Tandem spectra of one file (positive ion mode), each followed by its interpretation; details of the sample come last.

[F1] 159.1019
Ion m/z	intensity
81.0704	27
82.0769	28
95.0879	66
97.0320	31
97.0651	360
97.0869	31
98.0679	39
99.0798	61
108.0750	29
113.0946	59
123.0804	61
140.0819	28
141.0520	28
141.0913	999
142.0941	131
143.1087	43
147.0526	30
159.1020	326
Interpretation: Composition C8H15O3+; not identified further. A better scan would help confirm this. Confidence 0.97. RT = 2.1 min.
Peak assignments: m/z 97.0651 C6H9O+ (C2H6O2 lost) | m/z 99.0798 C6H11O+ (C2H4O2 lost) | m/z 123.0804 C8H11O+ (2 H2O lost) | m/z 141.0913 C8H13O2+ (H2O lost) | m/z 159.1020 precursor
Structure candidates for C8H14O3 [M+H]+, most likely first: 4-pentyl-1,3-dioxolan-2-one, CCCCCC1COC(=O)O1: 0.06 | Mollisilactone, CC(C)CC1CC(O)C(=O)O1: 0.05 | something else: 0.89

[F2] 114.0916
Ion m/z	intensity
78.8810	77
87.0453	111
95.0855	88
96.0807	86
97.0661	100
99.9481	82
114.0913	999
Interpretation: C6H12NO+; most likely C6H11NO as [M+H]+. No structure assigned. RT = 2.1 min

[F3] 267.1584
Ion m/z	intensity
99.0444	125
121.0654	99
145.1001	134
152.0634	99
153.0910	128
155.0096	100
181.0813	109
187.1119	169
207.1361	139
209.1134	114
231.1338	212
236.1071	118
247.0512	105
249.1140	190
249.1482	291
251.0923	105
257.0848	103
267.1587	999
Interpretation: C15H23O4+; most likely C15H22O4 as [M+H]+. No structure assigned. RT = 2.1 min

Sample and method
Listed for the study as a whole: Homo sapiens, environmental samples
Mass spectrometer: maXis
Preparation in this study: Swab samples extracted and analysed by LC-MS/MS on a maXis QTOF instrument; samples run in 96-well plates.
Material: house floor surface
Dataset: Amazon skin and environmental samples
